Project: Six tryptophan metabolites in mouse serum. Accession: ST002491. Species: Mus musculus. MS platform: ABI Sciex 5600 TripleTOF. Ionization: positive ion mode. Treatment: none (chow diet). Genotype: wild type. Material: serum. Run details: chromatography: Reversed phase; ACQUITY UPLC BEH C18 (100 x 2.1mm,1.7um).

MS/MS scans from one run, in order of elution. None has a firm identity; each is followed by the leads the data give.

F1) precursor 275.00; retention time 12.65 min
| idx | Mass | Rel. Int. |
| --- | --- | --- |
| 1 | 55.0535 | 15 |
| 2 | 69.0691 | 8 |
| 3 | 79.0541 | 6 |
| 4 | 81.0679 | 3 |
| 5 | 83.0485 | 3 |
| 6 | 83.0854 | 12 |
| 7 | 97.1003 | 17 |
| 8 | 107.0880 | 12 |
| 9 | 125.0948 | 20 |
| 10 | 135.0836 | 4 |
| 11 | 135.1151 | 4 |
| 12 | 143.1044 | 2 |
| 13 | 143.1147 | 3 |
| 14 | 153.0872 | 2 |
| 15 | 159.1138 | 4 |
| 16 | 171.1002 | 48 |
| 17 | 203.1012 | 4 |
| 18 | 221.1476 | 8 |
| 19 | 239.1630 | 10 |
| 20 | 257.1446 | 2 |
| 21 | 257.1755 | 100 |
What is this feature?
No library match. No confident formula.

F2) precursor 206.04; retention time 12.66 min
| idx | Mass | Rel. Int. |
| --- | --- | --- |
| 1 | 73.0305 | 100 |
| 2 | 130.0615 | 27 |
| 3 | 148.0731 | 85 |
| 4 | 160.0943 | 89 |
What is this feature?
Likely inorganic or metal-containing ion. This scan alone may not settle the call. Confidence 0.78.

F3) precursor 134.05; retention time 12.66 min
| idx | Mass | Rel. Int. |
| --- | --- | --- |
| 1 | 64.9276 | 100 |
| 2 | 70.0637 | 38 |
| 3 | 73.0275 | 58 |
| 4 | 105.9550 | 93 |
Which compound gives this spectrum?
Likely inorganic or metal-containing ion. This scan alone may not settle the call. Confidence 0.78.

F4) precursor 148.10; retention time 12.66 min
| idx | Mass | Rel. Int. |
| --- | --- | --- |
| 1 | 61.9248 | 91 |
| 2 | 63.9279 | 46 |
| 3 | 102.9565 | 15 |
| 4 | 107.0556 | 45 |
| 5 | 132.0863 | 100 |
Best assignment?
Likely inorganic or metal-containing ion. This scan alone may not settle the call. Confidence 0.78.

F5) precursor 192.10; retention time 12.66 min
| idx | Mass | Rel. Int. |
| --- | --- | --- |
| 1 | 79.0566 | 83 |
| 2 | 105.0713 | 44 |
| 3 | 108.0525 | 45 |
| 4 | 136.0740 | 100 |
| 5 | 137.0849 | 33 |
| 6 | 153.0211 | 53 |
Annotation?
Likely inorganic or metal-containing ion. This scan alone may not settle the call. Confidence 0.78.

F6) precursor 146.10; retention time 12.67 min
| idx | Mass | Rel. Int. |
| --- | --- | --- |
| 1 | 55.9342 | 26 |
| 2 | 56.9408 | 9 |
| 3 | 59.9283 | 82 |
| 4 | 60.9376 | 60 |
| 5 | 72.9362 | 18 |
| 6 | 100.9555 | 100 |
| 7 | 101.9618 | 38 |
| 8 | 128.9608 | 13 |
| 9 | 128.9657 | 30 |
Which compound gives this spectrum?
Likely inorganic or metal-containing ion. Confidence 0.80.

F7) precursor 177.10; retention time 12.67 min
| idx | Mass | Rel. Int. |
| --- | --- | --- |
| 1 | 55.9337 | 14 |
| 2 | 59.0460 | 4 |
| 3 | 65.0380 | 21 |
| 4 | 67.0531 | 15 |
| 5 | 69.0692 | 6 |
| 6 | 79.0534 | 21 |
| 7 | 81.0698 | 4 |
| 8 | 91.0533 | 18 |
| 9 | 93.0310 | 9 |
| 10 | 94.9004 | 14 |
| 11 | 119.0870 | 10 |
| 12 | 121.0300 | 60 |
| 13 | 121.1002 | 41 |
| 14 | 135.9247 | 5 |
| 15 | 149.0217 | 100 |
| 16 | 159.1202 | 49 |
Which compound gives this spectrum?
Likely inorganic or metal-containing ion. This scan alone may not settle the call. Confidence 0.78.

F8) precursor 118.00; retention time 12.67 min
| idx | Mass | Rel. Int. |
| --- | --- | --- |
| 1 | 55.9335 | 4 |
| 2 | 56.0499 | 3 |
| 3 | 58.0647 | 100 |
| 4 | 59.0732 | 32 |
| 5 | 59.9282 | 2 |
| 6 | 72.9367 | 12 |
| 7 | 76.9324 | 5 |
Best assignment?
Likely inorganic or metal-containing ion. This scan alone may not settle the call. Confidence 0.78.

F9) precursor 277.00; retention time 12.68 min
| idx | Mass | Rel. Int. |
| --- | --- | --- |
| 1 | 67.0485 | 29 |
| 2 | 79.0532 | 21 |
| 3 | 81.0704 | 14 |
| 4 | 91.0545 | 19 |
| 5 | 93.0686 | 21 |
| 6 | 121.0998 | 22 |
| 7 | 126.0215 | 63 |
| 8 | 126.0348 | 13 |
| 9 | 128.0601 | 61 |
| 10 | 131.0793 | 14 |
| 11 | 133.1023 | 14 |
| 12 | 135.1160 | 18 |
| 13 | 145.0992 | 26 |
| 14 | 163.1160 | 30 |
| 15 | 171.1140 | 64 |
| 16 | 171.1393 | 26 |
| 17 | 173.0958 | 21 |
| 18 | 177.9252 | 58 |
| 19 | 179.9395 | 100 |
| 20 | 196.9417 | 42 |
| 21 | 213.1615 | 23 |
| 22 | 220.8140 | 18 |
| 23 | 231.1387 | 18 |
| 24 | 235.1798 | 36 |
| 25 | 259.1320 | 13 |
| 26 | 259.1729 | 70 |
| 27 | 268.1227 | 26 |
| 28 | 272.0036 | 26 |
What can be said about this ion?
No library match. No confident formula. Low-mass fragments fit 91.0545 C7H7+.

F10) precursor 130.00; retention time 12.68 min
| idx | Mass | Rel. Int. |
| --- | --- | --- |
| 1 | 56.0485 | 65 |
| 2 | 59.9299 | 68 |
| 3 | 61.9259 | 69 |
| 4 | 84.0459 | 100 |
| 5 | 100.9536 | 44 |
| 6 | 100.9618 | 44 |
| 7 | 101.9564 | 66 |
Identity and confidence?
Likely inorganic or metal-containing ion. This scan alone may not settle the call. Confidence 0.78.

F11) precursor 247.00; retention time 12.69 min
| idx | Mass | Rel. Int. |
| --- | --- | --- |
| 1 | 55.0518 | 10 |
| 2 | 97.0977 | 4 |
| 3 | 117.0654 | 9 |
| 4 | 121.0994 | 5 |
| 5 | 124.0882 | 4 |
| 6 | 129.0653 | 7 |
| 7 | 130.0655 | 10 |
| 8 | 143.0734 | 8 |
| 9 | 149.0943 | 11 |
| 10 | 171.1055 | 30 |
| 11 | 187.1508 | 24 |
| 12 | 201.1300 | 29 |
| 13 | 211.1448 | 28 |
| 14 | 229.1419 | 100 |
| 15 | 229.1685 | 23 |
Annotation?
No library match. No confident formula.

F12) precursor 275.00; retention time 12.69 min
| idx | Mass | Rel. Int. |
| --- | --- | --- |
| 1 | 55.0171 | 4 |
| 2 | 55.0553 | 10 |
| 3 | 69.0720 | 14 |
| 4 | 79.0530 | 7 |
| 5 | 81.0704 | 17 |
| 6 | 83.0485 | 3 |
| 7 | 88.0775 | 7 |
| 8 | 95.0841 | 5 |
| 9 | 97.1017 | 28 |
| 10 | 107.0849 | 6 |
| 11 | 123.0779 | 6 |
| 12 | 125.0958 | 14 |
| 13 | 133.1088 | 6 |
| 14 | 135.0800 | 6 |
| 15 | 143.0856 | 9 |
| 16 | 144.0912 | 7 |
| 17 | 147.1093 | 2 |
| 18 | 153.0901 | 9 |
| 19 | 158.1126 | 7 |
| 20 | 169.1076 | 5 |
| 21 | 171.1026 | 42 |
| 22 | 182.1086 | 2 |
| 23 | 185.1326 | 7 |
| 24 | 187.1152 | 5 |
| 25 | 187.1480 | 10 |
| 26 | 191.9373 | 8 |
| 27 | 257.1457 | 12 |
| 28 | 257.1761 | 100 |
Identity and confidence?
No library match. No confident formula.

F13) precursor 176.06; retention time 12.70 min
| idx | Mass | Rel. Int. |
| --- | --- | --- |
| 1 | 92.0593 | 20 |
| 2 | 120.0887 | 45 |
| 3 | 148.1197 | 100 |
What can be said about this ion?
Likely inorganic or metal-containing ion. This scan alone may not settle the call. Confidence 0.78.

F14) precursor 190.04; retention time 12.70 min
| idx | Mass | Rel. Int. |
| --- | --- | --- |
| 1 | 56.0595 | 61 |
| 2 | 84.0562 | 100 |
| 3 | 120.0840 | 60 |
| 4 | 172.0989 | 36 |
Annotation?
Likely inorganic or metal-containing ion. This scan alone may not settle the call. Confidence 0.78.

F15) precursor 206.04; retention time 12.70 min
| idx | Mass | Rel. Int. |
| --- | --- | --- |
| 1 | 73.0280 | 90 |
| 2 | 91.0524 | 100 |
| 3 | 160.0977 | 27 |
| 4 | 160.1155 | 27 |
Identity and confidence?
Likely inorganic or metal-containing ion. This scan alone may not settle the call. Confidence 0.78.
